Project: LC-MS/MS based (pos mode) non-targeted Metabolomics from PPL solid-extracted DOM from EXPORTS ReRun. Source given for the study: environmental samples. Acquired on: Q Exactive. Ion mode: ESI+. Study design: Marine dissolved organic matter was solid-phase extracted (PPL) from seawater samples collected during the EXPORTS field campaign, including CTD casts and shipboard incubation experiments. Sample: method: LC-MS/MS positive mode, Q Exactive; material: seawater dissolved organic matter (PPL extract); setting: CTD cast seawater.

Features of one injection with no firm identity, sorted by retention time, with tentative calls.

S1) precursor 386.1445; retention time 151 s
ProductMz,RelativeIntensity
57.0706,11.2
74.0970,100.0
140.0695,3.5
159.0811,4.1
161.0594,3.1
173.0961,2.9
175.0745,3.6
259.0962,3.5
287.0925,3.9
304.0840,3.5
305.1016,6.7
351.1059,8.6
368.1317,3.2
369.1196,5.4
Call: Tentative composition C17H24NO9+. A better scan would help confirm this.
Assigned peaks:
- 57.0706: C4H9+
- 159.0811: C11H11O+
- 369.1196: C17H21O9+ (loss of NH3)

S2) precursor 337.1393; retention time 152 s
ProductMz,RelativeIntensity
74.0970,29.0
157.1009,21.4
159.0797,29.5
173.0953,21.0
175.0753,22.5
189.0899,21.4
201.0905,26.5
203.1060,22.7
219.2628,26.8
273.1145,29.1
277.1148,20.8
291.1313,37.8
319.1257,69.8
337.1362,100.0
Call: Small ions: 74.0970 C4H12N+.

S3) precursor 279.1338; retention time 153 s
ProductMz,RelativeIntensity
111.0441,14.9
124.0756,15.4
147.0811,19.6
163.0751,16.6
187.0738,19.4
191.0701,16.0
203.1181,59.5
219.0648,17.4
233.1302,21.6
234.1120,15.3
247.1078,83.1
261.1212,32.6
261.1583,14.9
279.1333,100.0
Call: Tentative composition C14H19N2O4+. A better scan would help confirm this.
Assigned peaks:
- 111.0441: C6H7O2+
- 124.0756: C7H10NO+
- 147.0811: C10H11O+
- 163.0751: C10H11O2+
- 191.0701: C11H11O3+ (loss of C3H8N2O)
- 203.1181: C12H15N2O+ (loss of C2H4O3)
- 219.0648: C12H11O4+ (loss of C2H8N2)
- 247.1078: C13H15N2O3+ (loss of CH4O)
- 279.1333: precursor

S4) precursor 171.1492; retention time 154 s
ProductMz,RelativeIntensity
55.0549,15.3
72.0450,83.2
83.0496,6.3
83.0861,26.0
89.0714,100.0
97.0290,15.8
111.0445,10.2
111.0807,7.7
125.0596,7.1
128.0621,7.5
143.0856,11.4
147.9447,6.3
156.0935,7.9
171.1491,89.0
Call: [M+H]+ of C9H18N2O; best candidate, uncertain: 3-Cyclohexyl-1,1-dimethylurea, CN(C)C(=O)NC1CCCCC1.
Structure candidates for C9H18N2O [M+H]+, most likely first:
- 3-Cyclohexyl-1,1-dimethylurea, CN(C)C(=O)NC1CCCCC1: 0.50
- not listed: 0.50
Assigned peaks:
- 55.0549: C4H7+
- 72.0450: C3H6NO+ (loss of C6H13N)
- 83.0496: C5H7O+ (loss of C4H12N2)
- 83.0861: C6H11+ (loss of C3H8N2O)
- 89.0714: C3H9N2O+ (loss of C6H10)
- 111.0807: C7H11O+ (loss of C2H8N2)
- 171.1491: precursor

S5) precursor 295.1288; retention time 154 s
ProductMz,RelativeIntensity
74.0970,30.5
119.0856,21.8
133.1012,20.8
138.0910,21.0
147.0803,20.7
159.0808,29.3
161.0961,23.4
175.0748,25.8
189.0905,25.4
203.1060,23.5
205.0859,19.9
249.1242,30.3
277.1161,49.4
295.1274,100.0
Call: Mass differences fit CH2O2 to 249.1242. Small ions: 161.0961 C11H13O+, 133.1012 C10H13+, 119.0856 C9H11+, 74.0970 C4H12N+.

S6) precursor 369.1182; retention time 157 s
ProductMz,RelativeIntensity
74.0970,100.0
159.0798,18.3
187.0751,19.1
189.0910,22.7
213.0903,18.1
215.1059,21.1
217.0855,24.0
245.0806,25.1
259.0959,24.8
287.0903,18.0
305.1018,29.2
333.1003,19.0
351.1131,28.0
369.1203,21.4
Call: Tentative composition C17H21O9+. A better scan would help confirm this.

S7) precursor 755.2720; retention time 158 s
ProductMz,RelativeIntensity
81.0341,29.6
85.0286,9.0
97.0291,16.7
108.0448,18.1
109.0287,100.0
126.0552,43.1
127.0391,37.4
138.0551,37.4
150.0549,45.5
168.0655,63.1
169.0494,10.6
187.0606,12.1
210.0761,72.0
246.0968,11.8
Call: Tentative composition C30H47N2O20+.
Assigned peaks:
- 81.0341: C5H5O+
- 85.0286: C4H5O2+
- 97.0291: C5H5O2+
- 108.0448: C6H6NO+
- 109.0287: C6H5O2+
- 126.0552: C6H8NO2+
- 127.0391: C6H7O3+
- 138.0551: C7H8NO2+
- 150.0549: C8H8NO2+
- 168.0655: C8H10NO3+
- 169.0494: C8H9O4+
- 187.0606: C8H11O5+
- 210.0761: C10H12NO4+

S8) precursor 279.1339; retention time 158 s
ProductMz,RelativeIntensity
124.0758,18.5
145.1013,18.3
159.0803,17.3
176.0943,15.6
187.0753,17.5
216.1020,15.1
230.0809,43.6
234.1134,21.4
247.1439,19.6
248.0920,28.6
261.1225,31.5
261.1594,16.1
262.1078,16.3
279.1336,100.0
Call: Tentative composition C14H19N2O4+.
Assigned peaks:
- 124.0758: C7H10NO+
- 145.1013: C11H13+
- 159.0803: C11H11O+
- 176.0943: C10H12N2O+•
- 187.0753: C12H11O2+ (loss of C2H8N2O2)
- 216.1020: C13H14NO2+ (loss of CH5NO2)
- 230.0809: C13H12NO3+ (loss of CH7NO)
- 234.1134: C13H16NO3+ (loss of CH3NO)
- 248.0920: C13H14NO4+ (loss of CH5N)
- 262.1078: C14H16NO4+ (loss of NH3)
- 279.1336: precursor

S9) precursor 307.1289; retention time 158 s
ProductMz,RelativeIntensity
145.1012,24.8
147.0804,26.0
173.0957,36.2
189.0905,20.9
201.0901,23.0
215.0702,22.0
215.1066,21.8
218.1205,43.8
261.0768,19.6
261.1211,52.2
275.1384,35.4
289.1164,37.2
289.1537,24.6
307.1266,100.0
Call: Small ions: 147.0804 C10H11O+, 145.1012 C11H13+.

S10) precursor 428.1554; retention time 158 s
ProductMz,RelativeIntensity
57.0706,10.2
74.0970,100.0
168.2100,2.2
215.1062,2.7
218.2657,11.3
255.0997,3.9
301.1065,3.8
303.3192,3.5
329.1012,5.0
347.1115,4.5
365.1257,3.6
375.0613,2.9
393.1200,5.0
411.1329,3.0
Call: Tentative composition C19H26NO10+. This ion alone may not settle the call.
Assigned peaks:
- 57.0706: C4H9+
- 393.1200: C19H21O9+ (loss of H2O + NH3)

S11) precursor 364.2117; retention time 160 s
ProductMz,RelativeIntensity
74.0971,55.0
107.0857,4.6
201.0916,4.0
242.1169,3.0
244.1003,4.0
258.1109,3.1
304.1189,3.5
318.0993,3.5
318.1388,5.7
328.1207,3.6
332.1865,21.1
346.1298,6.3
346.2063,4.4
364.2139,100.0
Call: Tentative composition C20H30NO5+.
Assigned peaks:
- 74.0971: C4H12N+
- 107.0857: C8H11+
- 201.0916: C13H13O2+
- 332.1865: C19H26NO4+ (loss of CH4O)
- 364.2139: precursor

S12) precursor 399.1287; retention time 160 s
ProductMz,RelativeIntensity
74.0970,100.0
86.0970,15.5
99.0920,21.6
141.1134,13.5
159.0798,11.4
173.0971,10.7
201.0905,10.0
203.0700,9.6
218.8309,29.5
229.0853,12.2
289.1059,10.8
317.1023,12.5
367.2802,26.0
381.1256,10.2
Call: Small ions: 141.1134 C6H13N4+, 99.0920 C5H11N2+, 86.0970 C5H12N+, 74.0970 C4H12N+. Commonly read as 86.0970 (leucine or isoleucine immonium), though other structures fit.

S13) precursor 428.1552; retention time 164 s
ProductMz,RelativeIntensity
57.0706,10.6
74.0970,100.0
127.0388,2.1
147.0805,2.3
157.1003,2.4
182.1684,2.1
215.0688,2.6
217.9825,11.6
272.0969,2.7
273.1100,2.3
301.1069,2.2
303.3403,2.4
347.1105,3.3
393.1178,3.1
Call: Tentative composition C19H26NO10+. This ion alone may not settle the call.
Assigned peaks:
- 57.0706: C4H9+

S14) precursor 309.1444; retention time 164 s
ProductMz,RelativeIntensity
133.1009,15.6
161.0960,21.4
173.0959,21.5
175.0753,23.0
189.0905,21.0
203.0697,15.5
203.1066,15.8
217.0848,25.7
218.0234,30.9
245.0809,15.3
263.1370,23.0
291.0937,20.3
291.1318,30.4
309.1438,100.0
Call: Tentative composition C15H21N2O5+. A better scan would help confirm this.
Assigned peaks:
- 133.1009: C10H13+
- 161.0960: C11H13O+
- 173.0959: C12H13O+
- 175.0753: C11H11O2+
- 203.1066: C13H15O2+
- 245.0809: C14H13O4+ (loss of CH8N2O)
- 309.1438: precursor

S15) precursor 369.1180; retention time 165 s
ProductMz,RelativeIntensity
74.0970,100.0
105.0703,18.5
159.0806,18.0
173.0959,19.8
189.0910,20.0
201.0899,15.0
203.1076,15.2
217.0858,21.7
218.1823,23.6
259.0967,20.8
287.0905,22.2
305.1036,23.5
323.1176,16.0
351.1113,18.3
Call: C17H21O9+; most likely C17H20O9 as [M+H]+. No structure assigned.
Assigned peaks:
- 105.0703: C8H9+
- 159.0806: C11H11O+
- 173.0959: C12H13O+
- 189.0910: C12H13O2+
- 203.1076: C13H15O2+
- 217.0858: C13H13O3+
- 259.0967: C15H15O4+
- 305.1036: C16H17O6+ (loss of CH2O2 + H2O)

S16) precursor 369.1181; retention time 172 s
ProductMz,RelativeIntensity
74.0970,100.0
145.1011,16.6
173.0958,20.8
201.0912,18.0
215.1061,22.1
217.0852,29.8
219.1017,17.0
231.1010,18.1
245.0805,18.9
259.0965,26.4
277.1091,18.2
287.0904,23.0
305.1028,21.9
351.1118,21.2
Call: C17H21O9+; most likely C17H20O9 as [M+H]+. No structure assigned.
Assigned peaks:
- 145.1011: C11H13+
- 173.0958: C12H13O+
- 201.0912: C13H13O2+
- 219.1017: C13H15O3+
- 245.0805: C14H13O4+
- 259.0965: C15H15O4+
- 305.1028: C16H17O6+ (loss of CH2O2 + H2O)

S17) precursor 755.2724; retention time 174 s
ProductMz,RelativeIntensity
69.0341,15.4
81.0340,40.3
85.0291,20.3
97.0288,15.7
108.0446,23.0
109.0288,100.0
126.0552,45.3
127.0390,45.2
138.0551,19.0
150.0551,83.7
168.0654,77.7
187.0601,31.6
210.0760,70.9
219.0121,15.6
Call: Tentative composition C30H47N2O20+.
Assigned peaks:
- 69.0341: C4H5O+
- 81.0340: C5H5O+
- 85.0291: C4H5O2+
- 97.0288: C5H5O2+
- 108.0446: C6H6NO+
- 109.0288: C6H5O2+
- 126.0552: C6H8NO2+
- 127.0390: C6H7O3+
- 138.0551: C7H8NO2+
- 150.0551: C8H8NO2+
- 168.0654: C8H10NO3+
- 187.0601: C8H11O5+
- 210.0760: C10H12NO4+

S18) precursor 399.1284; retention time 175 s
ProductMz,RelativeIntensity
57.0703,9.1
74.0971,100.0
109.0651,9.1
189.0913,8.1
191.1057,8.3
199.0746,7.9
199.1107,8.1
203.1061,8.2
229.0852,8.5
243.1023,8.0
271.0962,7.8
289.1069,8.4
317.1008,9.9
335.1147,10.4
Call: Composition C18H23O10+; not identified further. A better scan would help confirm this. Much of the strong signal is not assigned to this ion.

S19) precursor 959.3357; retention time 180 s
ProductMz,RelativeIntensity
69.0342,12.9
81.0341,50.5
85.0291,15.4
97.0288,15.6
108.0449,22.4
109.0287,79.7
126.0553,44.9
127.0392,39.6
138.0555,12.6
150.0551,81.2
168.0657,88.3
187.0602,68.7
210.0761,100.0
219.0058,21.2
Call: Small ions: 168.0657 C8H10NO3+, 138.0555 C7H8NO2+, 127.0392 C6H7O3+, 126.0553 C6H8NO2+, 109.0287 C6H5O2+, 108.0449 C6H6NO+, 97.0288 C5H5O2+, 85.0291 C4H5O2+, 81.0341 C5H5O+.

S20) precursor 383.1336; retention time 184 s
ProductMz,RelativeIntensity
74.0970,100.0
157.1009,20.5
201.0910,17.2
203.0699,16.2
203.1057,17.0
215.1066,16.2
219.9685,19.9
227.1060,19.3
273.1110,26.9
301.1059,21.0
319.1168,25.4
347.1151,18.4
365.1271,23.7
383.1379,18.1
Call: Tentative composition C18H23O9+. A better scan would help confirm this.

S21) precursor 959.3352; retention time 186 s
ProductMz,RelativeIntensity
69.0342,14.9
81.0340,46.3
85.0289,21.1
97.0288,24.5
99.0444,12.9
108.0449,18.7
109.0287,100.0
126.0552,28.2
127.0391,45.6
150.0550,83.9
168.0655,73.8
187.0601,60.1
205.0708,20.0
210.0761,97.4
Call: Small ions: 168.0655 C8H10NO3+, 150.0550 C8H8NO2+, 127.0391 C6H7O3+, 126.0552 C6H8NO2+, 109.0287 C6H5O2+, 108.0449 C6H6NO+, 99.0444 C5H7O2+, 97.0288 C5H5O2+, 85.0289 C4H5O2+, 81.0340 C5H5O+.

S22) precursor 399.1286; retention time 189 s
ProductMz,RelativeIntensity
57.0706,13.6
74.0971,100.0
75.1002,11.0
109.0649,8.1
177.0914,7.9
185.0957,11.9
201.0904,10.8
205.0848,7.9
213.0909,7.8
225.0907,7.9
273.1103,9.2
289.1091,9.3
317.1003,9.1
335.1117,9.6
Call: C18H23O10+; most likely C18H22O10 as [M+H]+. No structure assigned. Much of the strong signal is not assigned to this ion.

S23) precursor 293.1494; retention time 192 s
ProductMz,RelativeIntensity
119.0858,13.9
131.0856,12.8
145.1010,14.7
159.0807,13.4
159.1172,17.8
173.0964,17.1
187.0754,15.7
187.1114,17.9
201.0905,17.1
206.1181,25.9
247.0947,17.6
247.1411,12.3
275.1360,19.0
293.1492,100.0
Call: Tentative composition C15H21N2O4+.
Assigned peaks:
- 119.0858: C9H11+
- 131.0856: C10H11+
- 145.1010: C11H13+
- 159.0807: C11H11O+
- 159.1172: C12H15+
- 173.0964: C12H13O+
- 187.0754: C12H11O2+
- 187.1114: C13H15O+
- 206.1181: C12H16NO2+ (loss of C3H5NO2)
- 293.1492: precursor

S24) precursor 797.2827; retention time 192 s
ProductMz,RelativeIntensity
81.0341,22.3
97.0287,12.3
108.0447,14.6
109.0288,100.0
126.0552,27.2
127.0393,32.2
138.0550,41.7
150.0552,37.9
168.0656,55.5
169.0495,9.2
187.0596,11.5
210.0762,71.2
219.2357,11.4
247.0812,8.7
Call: Tentative composition C32H49N2O21+.
Assigned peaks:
- 81.0341: C5H5O+
- 97.0287: C5H5O2+
- 108.0447: C6H6NO+
- 109.0288: C6H5O2+
- 126.0552: C6H8NO2+
- 127.0393: C6H7O3+
- 138.0550: C7H8NO2+
- 150.0552: C8H8NO2+
- 168.0656: C8H10NO3+
- 169.0495: C8H9O4+
- 210.0762: C10H12NO4+
- 247.0812: C10H15O7+

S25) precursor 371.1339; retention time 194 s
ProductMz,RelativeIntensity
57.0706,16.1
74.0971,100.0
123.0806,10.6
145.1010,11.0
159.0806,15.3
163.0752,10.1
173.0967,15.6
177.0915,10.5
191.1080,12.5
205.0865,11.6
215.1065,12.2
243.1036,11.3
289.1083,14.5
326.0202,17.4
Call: Tentative composition C17H23O9+.
Assigned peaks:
- 57.0706: C4H9+
- 123.0806: C8H11O+
- 145.1010: C11H13+
- 159.0806: C11H11O+
- 163.0752: C10H11O2+
- 173.0967: C12H13O+
- 177.0915: C11H13O2+
- 191.1080: C12H15O2+
- 205.0865: C12H13O3+
- 215.1065: C14H15O2+
- 289.1083: C16H17O5+ (loss of CH6O4)

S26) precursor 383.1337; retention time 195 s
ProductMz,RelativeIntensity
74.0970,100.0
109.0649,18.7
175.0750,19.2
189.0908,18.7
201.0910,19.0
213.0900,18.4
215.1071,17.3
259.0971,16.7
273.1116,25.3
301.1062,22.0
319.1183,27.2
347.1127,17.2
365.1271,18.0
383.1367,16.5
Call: C18H23O9+; most likely C18H22O9 as [M+H]+. No structure assigned.
Assigned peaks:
- 109.0649: C7H9O+
- 175.0750: C11H11O2+
- 189.0908: C12H13O2+
- 201.0910: C13H13O2+
- 215.1071: C14H15O2+
- 259.0971: C15H15O4+
- 319.1183: C17H19O6+ (loss of CH2O2 + H2O)
- 347.1127: C18H19O7+ (loss of 2 H2O)
- 383.1367: precursor

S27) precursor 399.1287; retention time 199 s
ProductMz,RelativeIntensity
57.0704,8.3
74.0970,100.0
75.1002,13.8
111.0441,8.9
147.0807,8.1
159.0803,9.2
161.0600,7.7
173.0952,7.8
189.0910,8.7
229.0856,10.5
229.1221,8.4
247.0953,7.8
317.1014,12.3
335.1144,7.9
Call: Composition C18H23O10+; not identified further. A better scan would help confirm this. Much of the strong signal is not assigned to this ion.

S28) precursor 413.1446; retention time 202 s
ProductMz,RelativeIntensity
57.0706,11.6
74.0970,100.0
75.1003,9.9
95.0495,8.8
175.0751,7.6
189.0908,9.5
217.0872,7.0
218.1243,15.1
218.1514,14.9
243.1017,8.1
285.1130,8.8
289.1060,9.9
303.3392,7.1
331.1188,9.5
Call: Composition C19H25O10+; not identified further. A better scan would help confirm this. Much of the strong signal is not assigned to this ion.

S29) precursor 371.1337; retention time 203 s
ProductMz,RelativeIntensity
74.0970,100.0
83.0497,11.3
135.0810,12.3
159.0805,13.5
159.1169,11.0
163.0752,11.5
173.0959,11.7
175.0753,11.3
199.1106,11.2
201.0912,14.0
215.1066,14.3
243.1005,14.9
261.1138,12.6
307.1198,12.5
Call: Tentative composition C17H23O9+.
Assigned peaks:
- 83.0497: C5H7O+
- 135.0810: C9H11O+
- 159.0805: C11H11O+
- 159.1169: C12H15+
- 163.0752: C10H11O2+
- 173.0959: C12H13O+
- 175.0753: C11H11O2+
- 201.0912: C13H13O2+
- 215.1066: C14H15O2+
